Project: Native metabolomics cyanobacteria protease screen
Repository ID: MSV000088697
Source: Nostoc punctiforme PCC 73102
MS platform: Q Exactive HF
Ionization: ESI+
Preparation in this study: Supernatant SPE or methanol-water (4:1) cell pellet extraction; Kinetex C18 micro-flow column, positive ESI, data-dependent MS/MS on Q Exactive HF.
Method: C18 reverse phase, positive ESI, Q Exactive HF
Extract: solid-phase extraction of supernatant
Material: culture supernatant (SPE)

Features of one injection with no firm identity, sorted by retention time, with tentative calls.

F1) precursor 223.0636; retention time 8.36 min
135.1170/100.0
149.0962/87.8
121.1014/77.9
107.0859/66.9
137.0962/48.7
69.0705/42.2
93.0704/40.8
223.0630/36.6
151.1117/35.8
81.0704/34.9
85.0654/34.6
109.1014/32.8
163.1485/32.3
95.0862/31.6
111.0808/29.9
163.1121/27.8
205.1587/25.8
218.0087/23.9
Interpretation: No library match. No confident formula. Low-mass fragments fit 111.0808 C7H11O+, 107.0859 C8H11+, 95.0862 C7H11+, 93.0704 C7H9+, 85.0654 C5H9O+, 81.0704 C6H9+, 69.0705 C5H9+.

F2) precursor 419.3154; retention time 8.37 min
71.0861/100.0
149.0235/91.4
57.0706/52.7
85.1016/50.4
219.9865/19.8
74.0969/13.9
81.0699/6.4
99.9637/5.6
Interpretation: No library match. No confident formula. Low-mass fragments fit 85.1016 C6H13+, 81.0699 C6H9+, 74.0969 C4H12N+, 71.0861 C5H11+.

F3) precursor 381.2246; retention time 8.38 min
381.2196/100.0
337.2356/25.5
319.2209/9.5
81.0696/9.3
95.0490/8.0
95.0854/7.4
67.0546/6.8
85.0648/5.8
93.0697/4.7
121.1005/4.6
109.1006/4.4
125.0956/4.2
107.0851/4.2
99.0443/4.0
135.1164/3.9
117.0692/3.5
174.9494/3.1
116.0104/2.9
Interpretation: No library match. No confident formula. Precursor loses CO2 to 337.2356. Low-mass fragments fit 99.0443 C5H7O2+, 95.0854 C7H11+, 95.0490 C6H7O+, 93.0697 C7H9+, 85.0648 C5H9O+, 81.0696 C6H9+, 67.0546 C5H7+.
